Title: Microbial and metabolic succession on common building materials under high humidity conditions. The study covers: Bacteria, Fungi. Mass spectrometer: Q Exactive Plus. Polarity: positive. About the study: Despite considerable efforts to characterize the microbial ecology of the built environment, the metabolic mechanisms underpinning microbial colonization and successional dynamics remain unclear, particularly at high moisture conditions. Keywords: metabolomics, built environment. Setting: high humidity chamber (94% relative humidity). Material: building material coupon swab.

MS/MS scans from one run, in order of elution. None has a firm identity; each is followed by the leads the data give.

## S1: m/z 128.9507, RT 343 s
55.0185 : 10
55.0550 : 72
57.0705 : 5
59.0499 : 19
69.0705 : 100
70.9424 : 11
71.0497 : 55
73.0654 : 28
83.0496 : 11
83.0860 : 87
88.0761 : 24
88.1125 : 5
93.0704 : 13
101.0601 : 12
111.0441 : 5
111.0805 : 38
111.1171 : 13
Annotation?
No confident formula. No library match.

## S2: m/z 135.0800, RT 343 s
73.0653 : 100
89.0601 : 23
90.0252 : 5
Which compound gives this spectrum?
Composition C9H11O+; not identified further.

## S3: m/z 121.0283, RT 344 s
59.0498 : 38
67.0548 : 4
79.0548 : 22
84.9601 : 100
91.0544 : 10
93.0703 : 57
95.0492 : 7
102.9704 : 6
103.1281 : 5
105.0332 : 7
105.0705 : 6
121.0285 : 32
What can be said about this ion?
Tentative composition C7H5O2+. A better scan would help confirm this. Much of the strong signal is not assigned to this ion.

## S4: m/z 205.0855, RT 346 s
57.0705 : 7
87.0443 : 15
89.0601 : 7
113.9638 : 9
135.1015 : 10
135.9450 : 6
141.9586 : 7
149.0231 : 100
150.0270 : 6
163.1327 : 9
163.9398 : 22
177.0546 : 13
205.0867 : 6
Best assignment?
Mass differences fit C2H4 to 177.0546, C4H8 to 149.0231. Composition C12H13O3+; not identified further. A better scan would help confirm this. Estimated probability 0.98.
Candidates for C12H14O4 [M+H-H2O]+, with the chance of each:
  Monobutyl phthalate, CCCCOC(=O)c1ccccc1C(=O)O (15%)
  Diethyl phthalate, CCOC(=O)c1ccccc1C(=O)OCC (3%)
  something else (82%)

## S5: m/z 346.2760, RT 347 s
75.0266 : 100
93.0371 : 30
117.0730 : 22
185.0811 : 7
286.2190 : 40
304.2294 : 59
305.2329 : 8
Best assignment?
Mass differences fit C3H6 to 304.2294. Ranked ion formulas (unconfirmed): C19H40NO2S+, score 0.21. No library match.

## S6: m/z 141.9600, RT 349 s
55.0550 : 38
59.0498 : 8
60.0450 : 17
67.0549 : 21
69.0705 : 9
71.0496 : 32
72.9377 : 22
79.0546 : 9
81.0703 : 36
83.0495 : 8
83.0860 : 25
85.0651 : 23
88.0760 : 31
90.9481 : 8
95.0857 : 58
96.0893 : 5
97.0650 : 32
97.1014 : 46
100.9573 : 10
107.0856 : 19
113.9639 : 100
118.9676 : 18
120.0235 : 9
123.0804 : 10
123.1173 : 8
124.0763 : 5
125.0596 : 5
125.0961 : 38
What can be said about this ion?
No confident formula. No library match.

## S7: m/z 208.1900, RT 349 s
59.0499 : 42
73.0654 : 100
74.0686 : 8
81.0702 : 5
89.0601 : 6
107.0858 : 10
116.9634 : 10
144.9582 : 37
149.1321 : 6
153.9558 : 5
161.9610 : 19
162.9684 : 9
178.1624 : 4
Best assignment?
C10H26NO3+; most likely C10H22O3 as [M+NH4]+. No structure assigned. A better scan would help confirm this. Estimated probability 0.78.

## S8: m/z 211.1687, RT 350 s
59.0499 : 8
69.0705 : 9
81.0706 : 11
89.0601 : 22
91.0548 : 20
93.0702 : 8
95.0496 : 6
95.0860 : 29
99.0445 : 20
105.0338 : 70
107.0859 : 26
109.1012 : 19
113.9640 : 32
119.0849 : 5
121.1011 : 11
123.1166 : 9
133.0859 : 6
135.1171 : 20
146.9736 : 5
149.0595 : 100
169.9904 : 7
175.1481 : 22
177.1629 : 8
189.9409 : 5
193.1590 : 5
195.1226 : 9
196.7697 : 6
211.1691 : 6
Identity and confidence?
Mass differences fit 2 H2O to 175.1481. C13H23O2+; most likely C13H22O2 as [M+H]+. No structure assigned.
